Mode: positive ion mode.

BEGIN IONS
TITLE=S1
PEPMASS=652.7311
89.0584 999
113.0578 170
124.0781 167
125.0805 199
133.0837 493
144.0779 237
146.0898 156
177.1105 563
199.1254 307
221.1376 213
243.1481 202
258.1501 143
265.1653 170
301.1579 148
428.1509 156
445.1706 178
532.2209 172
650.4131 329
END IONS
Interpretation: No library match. No confident formula. Fragments with one fitting formula: 146.0898 C5H12N3O2+, 89.0584 C4H9O2+. Commonly read as 89.0584 (polyethylene glycol unit), though other structures fit. tR 247 s.

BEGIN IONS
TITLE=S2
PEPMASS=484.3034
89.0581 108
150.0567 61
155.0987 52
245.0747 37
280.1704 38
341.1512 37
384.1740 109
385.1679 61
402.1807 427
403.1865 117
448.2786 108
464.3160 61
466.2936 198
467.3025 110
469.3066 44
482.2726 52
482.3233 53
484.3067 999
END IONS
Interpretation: Tentative composition C29H42NO5+. This scan alone may not settle the call. tR 247 s.

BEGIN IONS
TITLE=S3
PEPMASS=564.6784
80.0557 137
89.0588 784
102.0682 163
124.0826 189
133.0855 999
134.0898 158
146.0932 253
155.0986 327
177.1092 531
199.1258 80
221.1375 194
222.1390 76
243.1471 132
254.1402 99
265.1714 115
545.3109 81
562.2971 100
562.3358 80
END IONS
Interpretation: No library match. No confident formula. Fragments with one fitting formula: 89.0588 C4H9O2+. Commonly read as 89.0588 (polyethylene glycol unit), though other structures fit. tR 241 s.

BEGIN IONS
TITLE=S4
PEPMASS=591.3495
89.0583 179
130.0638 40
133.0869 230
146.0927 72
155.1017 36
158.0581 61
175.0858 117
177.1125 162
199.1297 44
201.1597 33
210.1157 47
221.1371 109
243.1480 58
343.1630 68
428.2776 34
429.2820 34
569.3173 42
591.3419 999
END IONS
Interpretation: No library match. No confident formula. Fragments with one fitting formula: 89.0583 C4H9O2+. Commonly read as 89.0583 (polyethylene glycol unit), though other structures fit. tR 242 s.

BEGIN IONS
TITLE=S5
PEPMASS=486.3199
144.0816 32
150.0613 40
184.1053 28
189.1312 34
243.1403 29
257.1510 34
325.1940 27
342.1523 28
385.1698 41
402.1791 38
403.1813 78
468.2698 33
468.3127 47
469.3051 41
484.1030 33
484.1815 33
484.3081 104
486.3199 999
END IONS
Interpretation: Tentative composition C29H44NO5+. This scan alone may not settle the call. tR 240 s.

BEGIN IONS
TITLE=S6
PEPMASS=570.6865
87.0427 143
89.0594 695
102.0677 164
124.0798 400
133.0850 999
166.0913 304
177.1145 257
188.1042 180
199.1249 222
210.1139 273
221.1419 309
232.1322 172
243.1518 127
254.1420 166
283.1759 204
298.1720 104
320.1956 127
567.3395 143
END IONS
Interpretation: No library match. No confident formula. Fragments with one fitting formula: 89.0594 C4H9O2+, 87.0427 C4H7O2+. Commonly read as 89.0594 (polyethylene glycol unit), though other structures fit. tR 241 s.

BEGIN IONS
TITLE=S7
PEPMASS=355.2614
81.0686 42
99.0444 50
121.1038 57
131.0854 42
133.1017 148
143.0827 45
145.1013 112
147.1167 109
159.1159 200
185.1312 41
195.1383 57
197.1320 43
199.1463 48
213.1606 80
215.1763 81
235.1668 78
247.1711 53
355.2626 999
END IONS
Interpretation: Tentative composition C24H35O2+. May be an in-source fragment. Confidence 0.86. tR 248 s.
Assigned peaks: 355.2626 C24H35O2+ precursor; 235.1668 C15H23O2+ loss of C9H12; 215.1763 C16H23+ loss of C8H12O2; 213.1606 C16H21+ loss of C8H14O2; 199.1463 C15H19+ loss of C9H16O2; 197.1320 C15H17+ loss of C9H18O2; 195.1383 C12H19O2+ loss of C12H16; 185.1312 C14H17+ loss of C10H18O2; 159.1159 C12H15+ loss of C12H20O2; 147.1167 C11H15+; 145.1013 C11H13+; 133.1017 C10H13+; 131.0854 C10H11+; 99.0444 C5H7O2+; 81.0686 C6H9+

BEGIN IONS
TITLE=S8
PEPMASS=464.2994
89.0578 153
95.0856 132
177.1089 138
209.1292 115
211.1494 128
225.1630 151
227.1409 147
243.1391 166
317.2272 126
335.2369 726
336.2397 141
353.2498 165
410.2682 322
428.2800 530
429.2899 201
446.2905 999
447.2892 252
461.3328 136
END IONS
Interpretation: Tentative composition C26H42NO6+. Likely class: Steroids and steroid derivatives. Confidence 0.80. tR 244 s.
Possible structures for C26H41NO6 [M+H]+ (probability): 39% 7-oxo-glycodeoxycholate, CC(CCC(=O)NCC(=O)O)C1CCC2C3C(=O)CC4CC(O)CCC4(C)C3CC(O)C12C; 61% something else
Assigned peaks: 446.2905 C26H40NO5+ loss of H2O; 428.2800 C26H38NO4+ loss of 2 H2O; 410.2682 C26H36NO3+ loss of 3 H2O; 335.2369 C24H31O+ loss of C2H11NO5; 227.1409 C16H19O+; 225.1630 C17H21+; 209.1292 C16H17+; 95.0856 C7H11+

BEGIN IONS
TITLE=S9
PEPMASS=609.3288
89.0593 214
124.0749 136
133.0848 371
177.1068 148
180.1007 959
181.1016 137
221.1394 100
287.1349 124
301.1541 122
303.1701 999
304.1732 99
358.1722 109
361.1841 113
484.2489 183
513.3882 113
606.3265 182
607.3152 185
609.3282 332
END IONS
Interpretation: Tentative composition C33H45N4O7+. Confidence 0.63. tR 245 s.
Assigned peaks: 609.3282 C33H45N4O7+ precursor; 484.2489 C31H34NO4+ loss of C2H11N3O3; 361.1841 C18H25N4O4+; 358.1722 C19H24N3O4+; 180.1007 C10H14NO2+; 124.0749 C7H10NO+

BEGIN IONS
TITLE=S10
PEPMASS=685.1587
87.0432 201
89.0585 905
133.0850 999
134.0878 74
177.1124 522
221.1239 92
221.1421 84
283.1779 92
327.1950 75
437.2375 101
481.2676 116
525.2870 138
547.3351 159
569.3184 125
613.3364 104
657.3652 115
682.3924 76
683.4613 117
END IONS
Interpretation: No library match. No confident formula. Fragments with one fitting formula: 89.0585 C4H9O2+, 87.0432 C4H7O2+. Commonly read as 89.0585 (polyethylene glycol unit), though other structures fit. tR 240 s.

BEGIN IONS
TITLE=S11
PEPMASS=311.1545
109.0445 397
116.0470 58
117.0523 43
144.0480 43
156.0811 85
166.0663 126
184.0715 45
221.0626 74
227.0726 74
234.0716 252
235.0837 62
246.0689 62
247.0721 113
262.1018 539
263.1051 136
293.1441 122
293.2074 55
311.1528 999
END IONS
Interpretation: [M+H]+ of C19H19FN2O; best candidate, uncertain: N-desmethyl-citalopram, CNCCCC1(c2ccc(F)cc2)OCc2cc(C#N)ccc21. Confidence 0.52. tR 240 s.
Possible structures for C19H19FN2O [M+H]+ (probability): 52% N-desmethyl-citalopram, CNCCCC1(c2ccc(F)cc2)OCc2cc(C#N)ccc21; 9% [C-]#[N+]c1ccc2c(c1)COC2(CCCNC)c1ccc(F)cc1; 4% CNCCCC1OC(c2ccc(F)cc2)c2ccc(C#N)cc21; 35% something else
Assigned peaks: 311.1528 C19H20FN2O+ precursor; 293.1441 C19H18FN2+ loss of H2O; 262.1018 C18H13FN+ loss of CH7NO; 235.0837 C15H11N2O+ loss of C4H9F; 234.0716 C16H9FN+ loss of C3H11NO; 166.0663 C9H9FNO+ loss of C10H11N; 116.0470 C8H6N+ loss of C11H14FNO; 109.0445 C7H6F+

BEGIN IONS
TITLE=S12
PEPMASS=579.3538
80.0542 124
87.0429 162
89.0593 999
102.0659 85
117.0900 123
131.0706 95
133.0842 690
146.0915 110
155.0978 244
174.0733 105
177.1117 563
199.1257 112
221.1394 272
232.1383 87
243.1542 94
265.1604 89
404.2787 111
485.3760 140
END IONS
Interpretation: Tentative composition C32H51O9+. This scan alone may not settle the call. Confidence 0.79. tR 242 s.
Assigned peaks: 265.1604 C12H25O6+; 131.0706 C6H11O3+; 117.0900 C6H13O2+; 87.0429 C4H7O2+

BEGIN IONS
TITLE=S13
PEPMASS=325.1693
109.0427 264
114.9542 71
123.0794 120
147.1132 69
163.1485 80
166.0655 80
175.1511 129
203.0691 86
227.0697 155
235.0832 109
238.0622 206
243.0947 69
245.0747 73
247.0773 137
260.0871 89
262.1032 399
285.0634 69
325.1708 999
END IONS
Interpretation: [M+H]+ of C20H21FN2O; best candidate, uncertain: Citalopram, CN(C)CCCC1(c2ccc(F)cc2)OCc2cc(C#N)ccc21. tR 243 s.

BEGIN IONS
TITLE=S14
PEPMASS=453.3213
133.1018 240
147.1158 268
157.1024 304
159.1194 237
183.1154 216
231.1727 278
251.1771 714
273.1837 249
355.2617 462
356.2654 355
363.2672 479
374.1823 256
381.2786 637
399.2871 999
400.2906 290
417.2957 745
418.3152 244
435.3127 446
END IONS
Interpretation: Tentative composition C26H45O6+. Confidence 0.69. tR 241 s.
Assigned peaks: 417.2957 C26H41O4+ loss of 2 H2O; 399.2871 C26H39O3+ loss of 3 H2O; 381.2786 C26H37O2+ loss of H8O4; 363.2672 C26H35O+ loss of H10O5; 355.2617 C24H35O2+ loss of C2H10O4; 231.1727 C16H23O+; 183.1154 C14H15+; 147.1158 C11H15+; 133.1018 C10H13+

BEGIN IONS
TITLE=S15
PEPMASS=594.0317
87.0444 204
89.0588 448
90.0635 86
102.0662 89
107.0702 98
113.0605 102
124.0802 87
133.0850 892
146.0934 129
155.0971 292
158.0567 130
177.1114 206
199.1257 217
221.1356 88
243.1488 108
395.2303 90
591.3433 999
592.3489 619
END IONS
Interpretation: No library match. No confident formula. Fragments with one fitting formula: 113.0605 C6H9O2+, 89.0588 C4H9O2+, 87.0444 C4H7O2+. Commonly read as 89.0588 (polyethylene glycol unit), though other structures fit. tR 243 s.

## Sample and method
Sample origin: Homo sapiens
MS platform: maXis
Study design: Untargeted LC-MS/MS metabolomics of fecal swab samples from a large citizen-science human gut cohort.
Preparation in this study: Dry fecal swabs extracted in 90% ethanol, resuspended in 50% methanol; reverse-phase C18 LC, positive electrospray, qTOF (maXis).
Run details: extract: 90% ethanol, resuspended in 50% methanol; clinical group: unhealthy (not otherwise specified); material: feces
Data set: AmericanGut3K dataset
Accession: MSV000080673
